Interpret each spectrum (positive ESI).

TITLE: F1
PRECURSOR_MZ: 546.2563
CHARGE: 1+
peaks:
> 175.050  14 <C9H7N2O2+>
> 193.061  100 <C9H9N2O3+>
> 203.118  9 <C12H15N2O+>
> 205.060  8 <C10H9N2O3+>
> 211.072  10 <C9H11N2O4+>
> 221.129  34 <C12H17N2O2+>
> 247.108  32 <C13H15N2O3+>
> 265.118  53 <C13H17N2O4+>
> 319.165  46 <C17H23N2O4+>
> 529.230  71 <C26H33N4O8+ (loss of NH3)>
END
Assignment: Best ion formula, uncertain: C26H36N5O8+. Likely class: Benzene and substituted derivatives. Estimated probability 0.85. Observed at 505 s.

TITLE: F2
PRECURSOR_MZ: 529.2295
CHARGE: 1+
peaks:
> 167.082  11 <C8H11N2O2+>
> 175.050  17 <C9H7N2O2+>
> 193.061  100 <C9H9N2O3+>
> 203.117  9 <C12H15N2O+>
> 211.071  8 <C9H11N2O4+>
> 221.129  39 <C12H17N2O2+>
> 247.108  20 <C13H15N2O3+>
> 265.118  38 <C13H17N2O4+>
> 319.165  25 <C17H23N2O4+>
> 529.229  8 <C26H33N4O8+ (precursor)>
END
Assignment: Best ion formula, uncertain: C26H33N4O8+. Another ion of the same compound would help confirm this. Estimated probability 0.83. Observed at 547 s.

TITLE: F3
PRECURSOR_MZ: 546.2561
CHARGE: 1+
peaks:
> 167.081  13 <C8H11N2O2+>
> 175.050  14 <C9H7N2O2+>
> 193.061  100 <C9H9N2O3+>
> 203.118  8 <C12H15N2O+>
> 211.071  9 <C9H11N2O4+>
> 221.129  50 <C12H17N2O2+>
> 247.108  23 <C13H15N2O3+>
> 265.118  45 <C13H17N2O4+>
> 319.165  28 <C17H23N2O4+>
> 529.229  44 <C26H33N4O8+ (loss of NH3)>
END
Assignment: C26H36N5O8+; most likely C26H32N4O8 as [M+NH4]+. No structure assigned. Likely class: Benzene and substituted derivatives. Estimated probability 0.85. Observed at 546 s.

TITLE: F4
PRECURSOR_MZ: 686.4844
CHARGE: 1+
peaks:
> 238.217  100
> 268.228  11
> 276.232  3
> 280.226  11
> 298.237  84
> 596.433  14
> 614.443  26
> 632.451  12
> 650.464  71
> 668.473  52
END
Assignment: Candidate ion formulas, none certain: C37H68NO10+ 0.88. The first would be C37H67NO10 as [M+H]+. Under C37H68NO10+: assigned ions: 668.473 C37H66NO9+, 650.464 C37H64NO8+, 632.451 C37H62NO7+, 614.443 C37H60NO6+, 596.433 C37H58NO5+, 298.237 C17H32NO3+, 268.228 C16H30NO2+, 238.217 C15H28NO+. Mass differences fit H2O to 668.473, 2 H2O to 650.464. Observed at 389 s.

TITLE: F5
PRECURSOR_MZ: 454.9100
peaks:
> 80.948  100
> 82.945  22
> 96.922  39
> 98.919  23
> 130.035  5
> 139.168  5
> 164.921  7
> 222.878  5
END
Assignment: Likely inorganic or metal-containing ion. Estimated probability 0.80. Observed at 36 s.

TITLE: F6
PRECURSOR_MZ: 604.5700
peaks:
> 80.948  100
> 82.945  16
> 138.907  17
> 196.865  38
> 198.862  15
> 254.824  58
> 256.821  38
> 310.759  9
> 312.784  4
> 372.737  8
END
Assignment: Likely inorganic or metal-containing ion. Estimated probability 0.80. Observed at 38 s.

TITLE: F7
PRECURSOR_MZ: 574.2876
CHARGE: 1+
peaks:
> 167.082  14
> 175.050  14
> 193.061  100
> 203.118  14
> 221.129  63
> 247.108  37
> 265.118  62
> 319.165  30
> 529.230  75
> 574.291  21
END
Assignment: Candidate ion formulas, none certain: C28H40N5O8+ 0.18. Mass differences fit C2H7N to 529.230. Low-mass fragments fit 167.082 C8H11N2O2+. Observed at 546 s.

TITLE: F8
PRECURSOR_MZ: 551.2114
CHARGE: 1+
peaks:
> 145.074  5 <C7H10N2Na+>
> 193.061  2 <C9H9N2O3+>
> 233.053  8 <C9H10N2NaO4+>
> 243.110  16 <C12H16N2NaO2+>
> 287.100  22 <C13H16N2NaO4+>
> 305.110  1
> 341.147  8 <C17H22N2NaO4+>
> 409.185  3
> 507.221  21 <C25H32N4NaO6+ (loss of CO2)>
> 551.211  100 <C26H32N4NaO8+ (precursor)>
END
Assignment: Best ion formula, uncertain: C26H32N4NaO8+. Another ion of the same compound would help confirm this. Estimated probability 0.83. Observed at 547 s.

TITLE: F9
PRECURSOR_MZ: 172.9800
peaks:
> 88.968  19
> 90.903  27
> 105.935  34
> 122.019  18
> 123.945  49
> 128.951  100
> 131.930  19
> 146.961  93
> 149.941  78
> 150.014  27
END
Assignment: Likely inorganic or metal-containing ion. Estimated probability 0.80. Observed at 45 s.

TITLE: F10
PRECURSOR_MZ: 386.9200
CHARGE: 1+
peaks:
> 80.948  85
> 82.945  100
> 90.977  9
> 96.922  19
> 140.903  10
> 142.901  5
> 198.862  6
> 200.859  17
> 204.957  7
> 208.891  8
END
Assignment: Likely inorganic or metal-containing ion. Estimated probability 0.80. Observed at 36 s.

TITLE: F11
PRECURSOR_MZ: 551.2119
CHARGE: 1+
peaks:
> 145.074  4 <C7H10N2Na+>
> 193.061  2 <C9H9N2O3+>
> 233.053  13 <C9H10N2NaO4+>
> 243.110  14 <C12H16N2NaO2+>
> 287.100  25 <C13H16N2NaO4+>
> 341.147  6 <C17H22N2NaO4+>
> 359.158  1 <C17H24N2NaO5+>
> 409.184  1
> 507.222  14 <C25H32N4NaO6+ (loss of CO2)>
> 551.212  100 <C26H32N4NaO8+ (precursor)>
END
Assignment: Best ion formula, uncertain: C26H32N4NaO8+. Another ion of the same compound would help confirm this. Estimated probability 0.83. Observed at 511 s.

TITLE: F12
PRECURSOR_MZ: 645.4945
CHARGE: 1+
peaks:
> 81.070  82 <C6H9+>
> 93.070  46 <C7H9+>
> 95.086  100 <C7H11+>
> 105.070  46 <C8H9+>
> 109.101  58 <C8H13+>
> 121.101  77 <C9H13+>
> 133.101  43 <C10H13+>
> 135.117  63 <C10H15+>
> 147.117  37 <C11H15+>
> 149.133  42 <C11H17+>
END
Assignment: Best ion formula, uncertain: C36H69O9+. Another ion of the same compound would help confirm this. Estimated probability 0.64. Observed at 513 s.

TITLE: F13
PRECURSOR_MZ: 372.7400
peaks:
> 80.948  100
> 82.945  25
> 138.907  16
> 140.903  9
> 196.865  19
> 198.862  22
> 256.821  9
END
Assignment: Likely inorganic or metal-containing ion. Estimated probability 0.80. Observed at 39 s.

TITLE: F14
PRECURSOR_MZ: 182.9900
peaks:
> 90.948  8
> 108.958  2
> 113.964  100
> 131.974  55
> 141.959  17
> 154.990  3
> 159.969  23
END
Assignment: Likely inorganic or metal-containing ion. Estimated probability 0.80. Observed at 32 s.

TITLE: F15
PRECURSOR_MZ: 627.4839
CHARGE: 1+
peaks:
> 81.070  90 <C6H9+>
> 95.086  100 <C7H11+>
> 105.070  54 <C8H9+>
> 107.086  54 <C8H11+>
> 109.101  65 <C8H13+>
> 121.101  97 <C9H13+>
> 135.117  88 <C10H15+>
> 145.101  51 <C11H13+>
> 147.117  47 <C11H15+>
> 149.133  46 <C11H17+>
END
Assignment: C36H67O8+; most likely C36H66O8 as [M+H]+. No structure assigned. Estimated probability 0.84. Observed at 514 s.

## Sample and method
Source given for the study: environmental samples
Instrument: Q Exactive
Material: seawater dissolved organic matter
Extract: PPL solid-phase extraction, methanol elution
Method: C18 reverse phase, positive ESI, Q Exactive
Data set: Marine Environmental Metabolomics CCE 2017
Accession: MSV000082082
